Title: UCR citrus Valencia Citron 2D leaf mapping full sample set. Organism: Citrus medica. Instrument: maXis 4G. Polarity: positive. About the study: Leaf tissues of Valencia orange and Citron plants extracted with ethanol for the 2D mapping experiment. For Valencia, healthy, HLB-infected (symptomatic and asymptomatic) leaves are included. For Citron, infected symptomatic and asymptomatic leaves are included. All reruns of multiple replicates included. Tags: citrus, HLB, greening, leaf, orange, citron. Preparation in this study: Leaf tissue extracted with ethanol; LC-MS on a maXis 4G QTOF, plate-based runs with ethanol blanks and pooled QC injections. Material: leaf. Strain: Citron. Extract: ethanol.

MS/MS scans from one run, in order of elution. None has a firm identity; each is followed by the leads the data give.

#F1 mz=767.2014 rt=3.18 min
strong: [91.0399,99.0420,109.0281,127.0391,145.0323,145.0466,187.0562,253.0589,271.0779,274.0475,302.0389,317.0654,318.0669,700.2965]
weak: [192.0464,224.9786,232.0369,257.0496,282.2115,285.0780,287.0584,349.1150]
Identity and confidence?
Best ion formula, uncertain: C34H39O20+.
Peak formulas, by exact mass: 91.0399 = C3H7O3+; 109.0281 = C6H5O2+; 127.0391 = C6H7O3+; 257.0496 = C7H13O10+; 287.0584 = C8H15O11+; 317.0654 = C16H13O7+

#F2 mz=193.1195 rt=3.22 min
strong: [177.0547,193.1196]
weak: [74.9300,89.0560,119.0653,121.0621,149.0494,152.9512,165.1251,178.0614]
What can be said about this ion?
The ion is C10H18NaO2+. This ion alone may not settle the call.

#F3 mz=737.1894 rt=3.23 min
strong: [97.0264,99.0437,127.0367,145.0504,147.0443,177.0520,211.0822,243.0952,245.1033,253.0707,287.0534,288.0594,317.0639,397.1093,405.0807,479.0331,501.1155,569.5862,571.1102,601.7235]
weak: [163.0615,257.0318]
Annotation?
Best ion formula, uncertain: C33H37O19+. This scan alone may not settle the call.
Peak formulas, by exact mass: 99.0437 = C5H7O2+; 145.0504 = C6H9O4+; 147.0443 = C9H7O2+; 211.0822 = C7H15O7+; 245.1033 = C11H17O6+; 253.0707 = C12H13O6+; 287.0534 = C15H11O6+; 317.0639 = C16H13O7+; 405.0807 = C19H17O10+; 479.0331 = C16H15O17+

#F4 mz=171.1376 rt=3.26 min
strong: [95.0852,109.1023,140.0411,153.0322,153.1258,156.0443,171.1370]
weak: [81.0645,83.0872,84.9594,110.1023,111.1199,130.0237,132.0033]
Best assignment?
Likely formula C10H18O2 ([M+H]+, ion C10H19O2+). This scan alone may not settle the call.
Peak formulas, by exact mass: 95.0852 = C7H11+ (loss of C3H8O2); 153.1258 = C10H17O+ (loss of H2O); 171.1370 = C10H19O2+ (precursor)

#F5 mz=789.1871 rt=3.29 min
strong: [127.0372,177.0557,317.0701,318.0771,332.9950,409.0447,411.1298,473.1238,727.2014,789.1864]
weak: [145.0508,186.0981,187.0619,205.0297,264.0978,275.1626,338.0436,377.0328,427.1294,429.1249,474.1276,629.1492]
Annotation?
Likely formula C34H38O20 ([M+Na]+, ion C34H38NaO20+). This ion alone may not settle the call.
Peak formulas, by exact mass: 205.0297 = C5H10NaO7+; 317.0701 = C9H17O12+; 332.9950 = C7H9O15+; 789.1864 = C34H38NaO20+ (precursor)

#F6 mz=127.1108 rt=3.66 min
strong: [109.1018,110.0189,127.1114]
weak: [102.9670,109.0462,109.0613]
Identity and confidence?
Best ion formula, uncertain: C8H15O+. This scan alone may not settle the call.
Peak formulas, by exact mass: 109.1018 = C8H13+ (loss of H2O); 127.1114 = C8H15O+ (precursor)

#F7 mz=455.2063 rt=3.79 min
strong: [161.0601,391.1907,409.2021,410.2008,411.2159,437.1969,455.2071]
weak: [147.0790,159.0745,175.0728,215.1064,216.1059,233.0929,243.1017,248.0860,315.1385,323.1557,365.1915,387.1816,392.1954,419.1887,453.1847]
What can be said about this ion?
Best ion formula, uncertain: C26H31O7+.
Peak formulas, by exact mass: 147.0790 = C10H11O+; 161.0601 = C10H9O2+; 215.1064 = C14H15O2+; 243.1017 = C15H15O3+; 387.1816 = C22H27O6+ (loss of C4H4O); 391.1907 = C25H27O4+ (loss of CH2O2 + H2O); 409.2021 = C25H29O5+ (loss of CH2O2); 411.2159 = C25H31O5+ (loss of CO2); 437.1969 = C26H29O6+ (loss of H2O); 455.2071 = C26H31O7+ (precursor)

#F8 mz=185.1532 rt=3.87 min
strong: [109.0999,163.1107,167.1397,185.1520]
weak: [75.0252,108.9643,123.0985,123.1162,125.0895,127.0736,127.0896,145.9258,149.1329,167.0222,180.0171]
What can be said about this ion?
Best ion formula, uncertain: C11H21O2+. The call may need more than this one scan.
Peak formulas, by exact mass: 109.0999 = C8H13+ (loss of C3H8O2); 123.1162 = C9H15+ (loss of C2H6O2); 149.1329 = C11H17+ (loss of 2 H2O); 185.1520 = C11H21O2+ (precursor)

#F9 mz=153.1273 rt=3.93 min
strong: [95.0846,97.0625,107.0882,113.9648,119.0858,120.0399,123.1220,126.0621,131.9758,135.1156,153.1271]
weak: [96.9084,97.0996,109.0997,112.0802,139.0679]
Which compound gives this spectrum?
Likely formula C10H16O ([M+H]+, ion C10H17O+).

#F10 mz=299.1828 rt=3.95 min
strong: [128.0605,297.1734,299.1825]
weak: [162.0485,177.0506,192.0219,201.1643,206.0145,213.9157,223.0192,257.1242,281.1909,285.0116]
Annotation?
Best ion formula, uncertain: C16H27O5+. This scan alone may not settle the call.

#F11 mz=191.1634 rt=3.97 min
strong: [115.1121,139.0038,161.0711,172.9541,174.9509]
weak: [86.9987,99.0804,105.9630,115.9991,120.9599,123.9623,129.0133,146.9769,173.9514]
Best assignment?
The ion is C10H23O3+. This scan alone may not settle the call. Some main peaks are unassigned, so the spectrum may be mixed.

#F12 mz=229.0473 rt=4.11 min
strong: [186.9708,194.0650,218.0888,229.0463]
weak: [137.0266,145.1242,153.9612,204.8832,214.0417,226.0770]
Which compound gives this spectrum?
Best ion formula, uncertain: C11H10NaO4+. This ion alone may not settle the call.

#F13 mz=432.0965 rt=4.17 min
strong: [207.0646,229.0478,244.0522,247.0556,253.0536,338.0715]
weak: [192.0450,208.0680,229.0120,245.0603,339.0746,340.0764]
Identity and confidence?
No formula scored well. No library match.

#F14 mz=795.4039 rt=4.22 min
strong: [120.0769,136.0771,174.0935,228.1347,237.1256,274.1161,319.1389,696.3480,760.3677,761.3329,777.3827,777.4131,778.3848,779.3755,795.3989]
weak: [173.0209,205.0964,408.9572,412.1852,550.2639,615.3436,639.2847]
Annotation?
Precursor loses H2O + NH3 to 760.3677, C6H12O6 to 615.3436. No formula scored well. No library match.

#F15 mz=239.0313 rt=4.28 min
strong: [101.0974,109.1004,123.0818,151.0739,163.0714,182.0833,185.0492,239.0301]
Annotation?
The ion is C12H8NaO4+. This ion alone may not settle the call.

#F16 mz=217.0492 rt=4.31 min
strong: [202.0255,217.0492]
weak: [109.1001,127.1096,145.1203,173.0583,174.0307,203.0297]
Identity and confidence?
[M+H]+ of C12H8O4; probably Bergapten, COc1c2ccoc2cc2oc(=O)ccc12 or a near isomer.
Possible structures for C12H8O4 [M+H]+ (probability): Bergapten, COc1c2ccoc2cc2oc(=O)ccc12 (45%); methoxsalen, COc1c2occc2cc2ccc(=O)oc12 (6%); 4-methoxyfuro[2,3-f]chromen-7-one, COc1cc2oc(=O)ccc2c2occc12 (6%); not listed (43%)

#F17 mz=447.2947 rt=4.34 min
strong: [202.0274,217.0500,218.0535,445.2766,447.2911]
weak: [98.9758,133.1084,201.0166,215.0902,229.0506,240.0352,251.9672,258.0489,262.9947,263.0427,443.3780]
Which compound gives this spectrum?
Best ion formula, uncertain: C21H44NaO8+. This ion alone may not settle the call.

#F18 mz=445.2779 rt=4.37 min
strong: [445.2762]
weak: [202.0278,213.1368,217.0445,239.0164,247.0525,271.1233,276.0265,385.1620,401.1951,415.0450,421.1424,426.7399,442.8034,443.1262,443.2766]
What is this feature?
Best ion formula, uncertain: C21H42NaO8+. This ion alone may not settle the call.

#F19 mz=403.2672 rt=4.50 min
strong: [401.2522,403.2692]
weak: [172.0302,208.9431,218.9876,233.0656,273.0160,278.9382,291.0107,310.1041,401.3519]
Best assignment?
Best ion formula, uncertain: C19H40NaO7+. This ion alone may not settle the call.

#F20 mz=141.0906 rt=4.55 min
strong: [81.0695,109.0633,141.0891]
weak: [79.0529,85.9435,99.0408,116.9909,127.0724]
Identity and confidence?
Precursor loses CH4O to 109.0633, C2H4O2 to 81.0695. Candidate ion formulas, none certain: C8H13O2+ (score 0.65, explains 64%). Assuming C8H13O2+: fragments: 109.0633 C7H9O+, 81.0695 C6H9+, 79.0529 C6H7+. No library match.

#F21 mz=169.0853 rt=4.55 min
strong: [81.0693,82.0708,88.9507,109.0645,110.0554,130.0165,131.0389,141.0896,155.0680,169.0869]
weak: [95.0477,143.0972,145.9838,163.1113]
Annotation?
The ion is C9H13O3+. This scan alone may not settle the call.
Peak formulas, by exact mass: 81.0693 = C6H9+ (loss of C3H4O3); 95.0477 = C6H7O+ (loss of C3H6O2); 109.0645 = C7H9O+ (loss of C2H4O2); 141.0896 = C8H13O2+ (loss of CO); 169.0869 = C9H13O3+ (precursor)

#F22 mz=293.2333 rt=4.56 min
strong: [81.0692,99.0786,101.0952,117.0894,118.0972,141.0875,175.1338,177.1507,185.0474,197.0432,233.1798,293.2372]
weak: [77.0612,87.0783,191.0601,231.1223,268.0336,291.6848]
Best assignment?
Best ion formula, uncertain: C15H33O5+. This scan alone may not settle the call.
Peak formulas, by exact mass: 81.0692 = C6H9+; 101.0952 = C6H13O+; 117.0894 = C6H13O2+; 175.1338 = C9H19O3+
